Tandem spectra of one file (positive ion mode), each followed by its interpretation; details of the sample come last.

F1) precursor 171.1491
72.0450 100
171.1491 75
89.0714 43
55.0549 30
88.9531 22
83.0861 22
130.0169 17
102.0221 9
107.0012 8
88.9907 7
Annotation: Ion C9H19N2O+, likely [M+H]+ of C9H18N2O; structure open. It comes off at 236 s.
Candidates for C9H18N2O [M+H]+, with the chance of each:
3-Cyclohexyl-1,1-dimethylurea, CN(C)C(=O)NC1CCCCC1 (24%)
none of these (76%)
Assigned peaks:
55.0549 C4H7+
72.0450 C3H6NO+ (loss of C6H13N)
83.0861 C6H11+ (loss of C3H8N2O)
89.0714 C3H9N2O+ (loss of C6H10)
171.1491 precursor

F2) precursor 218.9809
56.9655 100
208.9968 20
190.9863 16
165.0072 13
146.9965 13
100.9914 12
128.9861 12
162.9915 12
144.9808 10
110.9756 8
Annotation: Probably not a sample metabolite as such: calcium adduct ion, CaC5H7O7+. It comes off at 236 s.

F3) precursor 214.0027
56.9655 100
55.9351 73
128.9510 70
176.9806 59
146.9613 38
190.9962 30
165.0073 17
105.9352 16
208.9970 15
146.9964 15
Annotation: Likely inorganic or metal-containing ion. It comes off at 236 s.

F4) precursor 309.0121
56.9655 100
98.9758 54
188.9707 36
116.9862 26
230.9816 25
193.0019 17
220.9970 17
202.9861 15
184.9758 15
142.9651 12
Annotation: Likely inorganic or metal-containing ion. It comes off at 236 s.

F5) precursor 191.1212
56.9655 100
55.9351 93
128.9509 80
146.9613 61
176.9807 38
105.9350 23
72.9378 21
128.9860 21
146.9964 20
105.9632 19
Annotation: Formula: undetermined. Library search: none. It comes off at 237 s.

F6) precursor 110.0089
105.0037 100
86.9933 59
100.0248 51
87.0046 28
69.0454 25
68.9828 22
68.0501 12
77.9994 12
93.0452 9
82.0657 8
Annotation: Probably not a sample metabolite as such: magnesium adduct ion, MgC3H4NO2+. It comes off at 237 s.

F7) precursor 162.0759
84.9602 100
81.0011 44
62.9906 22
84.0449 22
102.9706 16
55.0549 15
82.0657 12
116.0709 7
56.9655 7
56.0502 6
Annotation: Ion C6H12NO4+, likely [M+H]+ of C6H11NO4; structure open. Much of the strong signal is not assigned to this ion. It comes off at 238 s.

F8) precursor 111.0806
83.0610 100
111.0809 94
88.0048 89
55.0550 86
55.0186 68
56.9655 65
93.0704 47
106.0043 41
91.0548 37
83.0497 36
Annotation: Losses from the precursor: H2O to 93.0704, C2H4 to 83.0497, C4H8 to 55.0186. Small ions: 93.0704 C7H9+, 83.0610 C4H7N2+, 83.0497 C5H7O+, 55.0550 C4H7+, 55.0186 C3H3O+. Formula: undetermined. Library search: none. It comes off at 241 s.

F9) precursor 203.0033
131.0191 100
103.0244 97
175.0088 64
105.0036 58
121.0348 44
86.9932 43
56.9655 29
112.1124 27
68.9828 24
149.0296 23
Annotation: Losses from the precursor: CO to 175.0088. Formula: undetermined. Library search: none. It comes off at 241 s.

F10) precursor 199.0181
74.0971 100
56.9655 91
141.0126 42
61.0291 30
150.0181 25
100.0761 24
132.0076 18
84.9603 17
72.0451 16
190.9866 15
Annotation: Small ions: 72.0451 C3H6NO+, 61.0291 C2H5O2+. Formula: undetermined. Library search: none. It comes off at 243 s.

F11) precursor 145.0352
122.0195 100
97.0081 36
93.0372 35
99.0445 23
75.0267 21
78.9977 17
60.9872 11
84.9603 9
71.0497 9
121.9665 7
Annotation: Formula: undetermined. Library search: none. It comes off at 245 s.

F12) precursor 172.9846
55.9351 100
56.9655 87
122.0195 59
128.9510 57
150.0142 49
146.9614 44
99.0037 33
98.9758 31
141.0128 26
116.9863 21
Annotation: Likely inorganic or metal-containing ion. A better scan would help confirm this. It comes off at 246 s.

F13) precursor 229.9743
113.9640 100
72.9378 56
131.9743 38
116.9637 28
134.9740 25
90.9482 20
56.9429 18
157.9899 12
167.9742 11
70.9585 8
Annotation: Likely inorganic or metal-containing ion. It comes off at 246 s.

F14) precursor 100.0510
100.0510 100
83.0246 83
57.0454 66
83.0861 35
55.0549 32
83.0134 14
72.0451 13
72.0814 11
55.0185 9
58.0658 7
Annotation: Best ion formula, uncertain: C3H6N3O+. It comes off at 246 s.
Assigned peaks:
57.0454 C2H5N2+ (loss of HNCO)
83.0246 C3H3N2O+ (loss of NH3)
100.0510 precursor

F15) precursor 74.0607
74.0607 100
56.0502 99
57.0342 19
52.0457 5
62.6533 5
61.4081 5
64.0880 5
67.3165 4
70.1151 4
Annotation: Composition C3H8NO+; not identified further. It comes off at 247 s.
Candidates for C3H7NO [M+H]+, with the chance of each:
N-Methylacetamide, CNC(C)=O (7%)
3-methylaziridin-2-ol, CC1NC1O (6%)
Aminoacetone, CC(=O)CN (4%)
2-aminoprop-2-en-1-ol, C=C(N)CO (4%)
1-(methylideneamino)ethanol, C=NC(C)O (4%)
none of these (75%)
Assigned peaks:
56.0502 C3H6N+ (loss of H2O)
57.0342 C3H5O+ (loss of NH3)
74.0607 precursor

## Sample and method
Sample origin: Arabidopsis thaliana
Mass spectrometer: Q Exactive
Preparation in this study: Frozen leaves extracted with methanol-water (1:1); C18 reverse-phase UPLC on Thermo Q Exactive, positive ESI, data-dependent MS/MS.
Sample: extract: methanol-water (1:1); setting: ambient light; time: 3 h after wounding; genotype: sulfotransferase 2a mutant; method: C18 reverse phase, positive ESI, Q Exactive; material: leaves; treatment: wounding
Title: Athaliana WT mutant 0-6h positive mode
Accession: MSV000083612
